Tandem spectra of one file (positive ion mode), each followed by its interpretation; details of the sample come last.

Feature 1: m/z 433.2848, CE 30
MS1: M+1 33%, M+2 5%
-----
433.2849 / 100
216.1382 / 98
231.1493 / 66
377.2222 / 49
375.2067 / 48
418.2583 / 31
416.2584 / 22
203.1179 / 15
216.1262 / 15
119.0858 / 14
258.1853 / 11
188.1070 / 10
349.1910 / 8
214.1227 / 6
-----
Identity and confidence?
Likely CCOc1ccc2c(c1)C(C)=CC(C)(C)N2c1cc(OCC)cc2c1NC(C)(C)C=C2C (C28H36N2O2, [M+H]+). RT 28 s.
Chance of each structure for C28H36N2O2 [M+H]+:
  CCOc1ccc2c(c1)C(C)=CC(C)(C)N2c1cc(OCC)cc2c1NC(C)(C)C=C2C: 0.75
  CCOc1ccc2c(c1)C(C)=CC(C)(C)N2c1c(OCC)ccc2c1C(C)=CC(C)(C)N2: 0.04
  none of these: 0.21

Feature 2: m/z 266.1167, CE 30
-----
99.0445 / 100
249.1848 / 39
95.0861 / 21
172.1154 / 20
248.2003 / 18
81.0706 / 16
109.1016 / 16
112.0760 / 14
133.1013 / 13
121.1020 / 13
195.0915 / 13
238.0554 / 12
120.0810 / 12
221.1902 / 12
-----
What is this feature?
By mass alone: 109.1016 C8H13+, 99.0445 C5H7O2+, 95.0861 C7H11+. RT 33 s.

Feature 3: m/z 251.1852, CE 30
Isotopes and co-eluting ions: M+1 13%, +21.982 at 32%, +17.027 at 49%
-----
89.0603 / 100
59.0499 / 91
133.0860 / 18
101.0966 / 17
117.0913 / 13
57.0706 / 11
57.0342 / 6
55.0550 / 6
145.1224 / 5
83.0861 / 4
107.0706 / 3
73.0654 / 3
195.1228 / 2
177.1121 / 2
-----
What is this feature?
Likely Tetraethyleneglycol monobutyl ether, CCCCOCCOCCOCCOCCO (C12H26O5, [M+H]+). Likely class: Organooxygen compounds. RT 34 s.
Chance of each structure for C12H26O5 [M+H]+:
  Tetraethyleneglycol monobutyl ether, CCCCOCCOCCOCCOCCO: 0.77
  none of these: 0.23

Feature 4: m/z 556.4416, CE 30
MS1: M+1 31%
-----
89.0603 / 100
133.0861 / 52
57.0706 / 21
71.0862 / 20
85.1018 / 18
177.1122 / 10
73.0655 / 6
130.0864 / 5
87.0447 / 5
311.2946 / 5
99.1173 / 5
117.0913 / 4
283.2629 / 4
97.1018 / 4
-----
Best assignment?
Likely Octaethylene glycol monododecyl ether, CCCCCCCCCCCCOCCOCCOCCOCCOCCOCCOCCOCCO or a close isomer (C28H58O9, [M+NH4]+). Likely class: Organooxygen compounds. RT 35 s.
Chance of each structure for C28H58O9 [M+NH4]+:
  Octaethylene glycol monododecyl ether, CCCCCCCCCCCCOCCOCCOCCOCCOCCOCCOCCOCCO: 0.74
  none of these: 0.26

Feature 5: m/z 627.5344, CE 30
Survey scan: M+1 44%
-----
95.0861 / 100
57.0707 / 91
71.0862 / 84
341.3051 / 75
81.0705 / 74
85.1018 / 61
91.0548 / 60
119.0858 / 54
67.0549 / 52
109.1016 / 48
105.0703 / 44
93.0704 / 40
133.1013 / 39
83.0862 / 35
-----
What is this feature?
Tentative composition C41H71O4+. RT 35 s.

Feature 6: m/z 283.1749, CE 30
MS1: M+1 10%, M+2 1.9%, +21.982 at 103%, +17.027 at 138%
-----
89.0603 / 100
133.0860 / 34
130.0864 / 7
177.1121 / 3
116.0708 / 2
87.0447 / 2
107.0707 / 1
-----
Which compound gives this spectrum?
Likely Hexaethylene glycol, OCCOCCOCCOCCOCCOCCO (C12H26O7, [M+H]+). RT 56 s.
Chance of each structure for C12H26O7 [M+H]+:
  Hexaethylene glycol, OCCOCCOCCOCCOCCOCCO: 0.83
  none of these: 0.17

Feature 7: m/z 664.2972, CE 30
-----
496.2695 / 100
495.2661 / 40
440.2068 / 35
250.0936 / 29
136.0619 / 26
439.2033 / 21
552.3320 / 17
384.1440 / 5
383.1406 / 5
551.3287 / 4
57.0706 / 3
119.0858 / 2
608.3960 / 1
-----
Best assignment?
Candidate ion formulas, none certain: C34H42N5O9+, score 0.12. By mass alone: 136.0619 C5H6N5+. Commonly read as 136.0619 (protonated adenine), though other structures fit. The spectrum may be mixed. RT 74 s.

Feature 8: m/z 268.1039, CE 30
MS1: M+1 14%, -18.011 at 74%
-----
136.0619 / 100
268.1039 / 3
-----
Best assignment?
Composition C10H14N5O4+; not identified further. A better scan would help confirm this. RT 87 s.
Chance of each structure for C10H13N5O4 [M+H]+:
  2-(hydroxymethyl)-5-(2-imino-1H-purin-9-yl)oxolane-3,4-diol, N=c1nc2c(c[nH]1)ncn2C1OC(CO)C(O)C1O: 0.11
  Adenosine, Nc1ncnc2c1ncn2C1OC(CO)C(O)C1O: 0.08
  Nc1nncc2c1ncn2C1OC(CO)C(O)C1O: 0.05
  none of these: 0.76

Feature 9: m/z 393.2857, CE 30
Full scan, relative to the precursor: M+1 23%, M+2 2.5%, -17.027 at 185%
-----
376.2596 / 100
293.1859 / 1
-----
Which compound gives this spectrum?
Tentative composition C21H37N4O3+. RT 106 s.
Chance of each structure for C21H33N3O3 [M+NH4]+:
  CC(C)(C)C(=O)Nc1cc(NC(=O)C(C)(C)C)cc(NC(=O)C(C)(C)C)c1: 0.45
  none of these: 0.55

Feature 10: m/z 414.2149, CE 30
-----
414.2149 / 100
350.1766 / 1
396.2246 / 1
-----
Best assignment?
Likely CC(C)(C)C(=O)Nc1cc(NC(=O)C(C)(C)C)cc(NC(=O)C(C)(C)C)c1 (C21H33N3O3, [M+K]+). This ion alone may not settle the call. RT 137 s.

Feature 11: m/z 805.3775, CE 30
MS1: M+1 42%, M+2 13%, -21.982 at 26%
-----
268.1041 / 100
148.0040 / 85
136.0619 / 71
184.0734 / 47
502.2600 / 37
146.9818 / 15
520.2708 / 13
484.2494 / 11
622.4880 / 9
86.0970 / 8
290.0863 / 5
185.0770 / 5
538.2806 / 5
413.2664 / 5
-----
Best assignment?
By mass alone: 136.0619 C5H6N5+, 86.0970 C5H12N+. Commonly read as 136.0619 (protonated adenine), though other structures fit. RT 145 s.

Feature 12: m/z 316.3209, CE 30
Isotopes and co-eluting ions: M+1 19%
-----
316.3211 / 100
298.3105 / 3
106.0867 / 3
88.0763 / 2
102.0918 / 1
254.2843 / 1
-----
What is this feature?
Tentatively 2-[2-hydroxyethyl(pentadecyl)amino]ethanol, CCCCCCCCCCCCCCCN(CCO)CCO or a related isomer (C19H41NO2, [M+H]+). RT 174 s.
Chance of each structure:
  2-[2-hydroxyethyl(pentadecyl)amino]ethanol, CCCCCCCCCCCCCCCN(CCO)CCO as [M+H]+: 0.54
  FA 19:0, CCCCCCCCCCCCCCCCCCC(=O)O as [M+NH4]+: 0.04
  none of these: 0.42

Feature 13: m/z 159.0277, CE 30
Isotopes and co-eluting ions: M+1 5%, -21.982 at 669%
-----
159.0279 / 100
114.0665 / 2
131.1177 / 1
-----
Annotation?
Composition C5H4N4NaO+; not identified further. This ion alone may not settle the call. RT 177 s.

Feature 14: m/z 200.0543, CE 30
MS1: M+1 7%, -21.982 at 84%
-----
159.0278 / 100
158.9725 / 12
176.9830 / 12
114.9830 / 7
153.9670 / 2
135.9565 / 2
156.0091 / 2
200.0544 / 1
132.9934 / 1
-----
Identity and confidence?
Not annotated. RT 189 s.

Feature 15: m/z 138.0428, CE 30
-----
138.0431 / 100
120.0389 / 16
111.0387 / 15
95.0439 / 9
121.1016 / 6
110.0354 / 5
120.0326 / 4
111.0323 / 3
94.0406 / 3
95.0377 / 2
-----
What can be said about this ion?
By mass alone: 110.0354 C4H4N3O+, 94.0406 C4H4N3+. The spectrum may be mixed. RT 192 s.

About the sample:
Organism or sample type: Mus musculus
MS platform: Thermo Q Exactive HF-X Orbitrap
Treatment: fed (control)
Method: HILIC positive mode
Genotype: wild type
Material: Liver
Extract: acetonitrile/methanol/water 4/4/2
Sample: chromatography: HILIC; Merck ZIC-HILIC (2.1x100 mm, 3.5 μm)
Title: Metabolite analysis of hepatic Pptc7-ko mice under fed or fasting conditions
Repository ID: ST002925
